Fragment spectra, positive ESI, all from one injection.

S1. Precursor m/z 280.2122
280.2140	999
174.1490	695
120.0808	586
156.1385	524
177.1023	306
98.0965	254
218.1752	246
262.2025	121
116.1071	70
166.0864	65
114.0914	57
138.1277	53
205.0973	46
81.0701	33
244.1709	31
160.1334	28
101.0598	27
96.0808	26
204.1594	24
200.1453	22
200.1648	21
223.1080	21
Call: Neutral losses: H2O to 262.2025. Formula candidates: C13H30NO5+ (64% of fragment height). Under C13H30NO5+: peaks explained: 262.2025 C13H28NO4+, 218.1752 C11H24NO3+, 174.1490 C9H20NO2+, 160.1334 C8H18NO2+, 138.1277 C9H16N+, 120.0808 C8H10N+, 116.1071 C6H14NO+, 114.0914 C6H12NO+, 98.0965 C6H12N+, 81.0701 C6H9+. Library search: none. Retention 41 s.

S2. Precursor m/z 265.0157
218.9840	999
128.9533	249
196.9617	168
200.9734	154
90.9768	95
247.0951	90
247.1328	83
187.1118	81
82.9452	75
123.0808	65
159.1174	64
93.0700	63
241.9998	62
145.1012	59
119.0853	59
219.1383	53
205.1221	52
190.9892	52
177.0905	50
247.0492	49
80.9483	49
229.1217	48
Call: Likely inorganic or metal-containing ion. This scan alone may not settle the call. Confidence 0.78. Retention 35 s.

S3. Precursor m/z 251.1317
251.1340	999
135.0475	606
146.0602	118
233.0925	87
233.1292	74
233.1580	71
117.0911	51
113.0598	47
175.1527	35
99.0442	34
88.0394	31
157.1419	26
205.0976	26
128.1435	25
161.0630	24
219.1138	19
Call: By mass alone: 117.0911 C6H13O2+. No formula scored well. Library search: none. Retention 40 s.

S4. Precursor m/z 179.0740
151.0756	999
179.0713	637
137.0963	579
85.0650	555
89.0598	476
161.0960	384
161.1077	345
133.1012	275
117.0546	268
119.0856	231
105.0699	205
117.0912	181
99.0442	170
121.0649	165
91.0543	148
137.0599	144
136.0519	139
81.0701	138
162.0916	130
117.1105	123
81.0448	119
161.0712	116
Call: By mass alone: 117.0912 C6H13O2+, 117.0546 C5H9O3+, 89.0598 C4H9O2+, 85.0650 C5H9O+. No formula scored well. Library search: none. Retention 39 s.

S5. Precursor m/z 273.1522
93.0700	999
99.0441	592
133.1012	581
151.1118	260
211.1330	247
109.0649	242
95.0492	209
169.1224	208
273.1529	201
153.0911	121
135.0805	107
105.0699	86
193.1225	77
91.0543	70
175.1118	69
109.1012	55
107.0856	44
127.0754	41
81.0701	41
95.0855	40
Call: Best ion formula, uncertain: C14H25O3S+. Confidence 0.76. Retention 40 s.
Peak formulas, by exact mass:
m/z 81.0701 C6H9+
m/z 91.0543 C7H7+
m/z 93.0700 C7H9+
m/z 95.0492 C6H7O+
m/z 95.0855 C7H11+
m/z 99.0441 C5H7O2+
m/z 105.0699 C8H9+
m/z 107.0856 C8H11+
m/z 109.0649 C7H9O+
m/z 109.1012 C8H13+
m/z 127.0754 C7H11O2+
m/z 133.1012 C10H13+
m/z 135.0805 C9H11O+
m/z 151.1118 C10H15O+
m/z 153.0911 C9H13O2+
m/z 169.1224 C10H17O2+
m/z 175.1118 C12H15O+ loss of C2H10O2S
m/z 193.1225 C12H17O2+ loss of C2H8OS
m/z 211.1330 C12H19O3+ loss of C2H6S
m/z 273.1529 C14H25O3S+ precursor

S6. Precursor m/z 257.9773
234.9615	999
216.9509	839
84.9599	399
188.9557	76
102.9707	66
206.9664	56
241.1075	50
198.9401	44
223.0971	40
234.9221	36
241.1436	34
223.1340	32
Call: Likely inorganic or metal-containing ion. Confidence 0.80. Retention 35 s.

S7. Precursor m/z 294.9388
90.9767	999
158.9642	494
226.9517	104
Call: Likely inorganic or metal-containing ion. Confidence 0.80. Retention 36 s.

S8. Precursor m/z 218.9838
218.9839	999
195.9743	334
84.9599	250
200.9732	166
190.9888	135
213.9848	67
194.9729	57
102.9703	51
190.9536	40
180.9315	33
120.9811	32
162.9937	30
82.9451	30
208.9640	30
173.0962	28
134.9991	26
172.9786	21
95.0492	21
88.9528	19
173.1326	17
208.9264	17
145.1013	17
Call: Likely inorganic or metal-containing ion. This scan alone may not settle the call. Confidence 0.78. Retention 34 s.

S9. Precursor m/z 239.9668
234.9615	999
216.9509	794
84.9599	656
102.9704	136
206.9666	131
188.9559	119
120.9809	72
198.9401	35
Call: Likely inorganic or metal-containing ion. Confidence 0.80. Retention 34 s.

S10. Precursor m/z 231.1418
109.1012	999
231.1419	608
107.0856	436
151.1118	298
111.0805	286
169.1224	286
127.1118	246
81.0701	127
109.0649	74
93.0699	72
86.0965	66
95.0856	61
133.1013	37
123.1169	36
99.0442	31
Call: Best ion formula, uncertain: C12H23O2S+. This scan alone may not settle the call. Confidence 0.72. Retention 42 s.
Peak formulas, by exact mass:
m/z 81.0701 C6H9+
m/z 93.0699 C7H9+
m/z 95.0856 C7H11+
m/z 107.0856 C8H11+
m/z 109.0649 C7H9O+
m/z 109.1012 C8H13+
m/z 111.0805 C7H11O+
m/z 127.1118 C8H15O+
m/z 151.1118 C10H15O+ loss of C2H8OS
m/z 169.1224 C10H17O2+ loss of C2H6S
m/z 231.1419 C12H23O2S+ precursor

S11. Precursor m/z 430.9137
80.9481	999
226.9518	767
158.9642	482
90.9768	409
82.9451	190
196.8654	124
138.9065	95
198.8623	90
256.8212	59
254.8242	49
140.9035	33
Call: Likely inorganic or metal-containing ion. Confidence 0.80. Retention 37 s.

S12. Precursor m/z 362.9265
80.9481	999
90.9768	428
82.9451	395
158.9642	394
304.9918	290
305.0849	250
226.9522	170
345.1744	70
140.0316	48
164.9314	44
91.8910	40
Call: Likely inorganic or metal-containing ion. This scan alone may not settle the call. Confidence 0.78. Retention 37 s.

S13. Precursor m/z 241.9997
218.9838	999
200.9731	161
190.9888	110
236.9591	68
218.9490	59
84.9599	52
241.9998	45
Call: Likely inorganic or metal-containing ion. Confidence 0.80. Retention 34 s.

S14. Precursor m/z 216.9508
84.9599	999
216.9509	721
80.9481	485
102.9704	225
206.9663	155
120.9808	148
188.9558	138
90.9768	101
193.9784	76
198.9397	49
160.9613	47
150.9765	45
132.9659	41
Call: Likely inorganic or metal-containing ion. Confidence 0.80. Retention 34 s.

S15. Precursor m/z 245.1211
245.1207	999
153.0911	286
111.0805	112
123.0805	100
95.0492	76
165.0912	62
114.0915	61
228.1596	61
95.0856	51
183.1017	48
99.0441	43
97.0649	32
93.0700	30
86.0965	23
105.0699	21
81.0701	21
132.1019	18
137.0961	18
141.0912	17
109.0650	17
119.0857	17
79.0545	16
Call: By mass alone: 153.0911 C9H13O2+, 141.0912 C8H13O2+, 137.0961 C9H13O+, 111.0805 C7H11O+, 109.0650 C7H9O+, 99.0441 C5H7O2+, 97.0649 C6H9O+, 95.0856 C7H11+, 95.0492 C6H7O+, 93.0700 C7H9+, 81.0701 C6H9+, 79.0545 C6H7+. No formula scored well. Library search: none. Retention 41 s.

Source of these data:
Source given for the study: environmental samples
Acquired on: Q Exactive
Study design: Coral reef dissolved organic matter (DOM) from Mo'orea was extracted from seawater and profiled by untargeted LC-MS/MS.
Material: seawater DOM (PPL extract)
Setting: coral reef, Mo'orea
Method: Q Exactive LC-MS/MS, PPL extract
Data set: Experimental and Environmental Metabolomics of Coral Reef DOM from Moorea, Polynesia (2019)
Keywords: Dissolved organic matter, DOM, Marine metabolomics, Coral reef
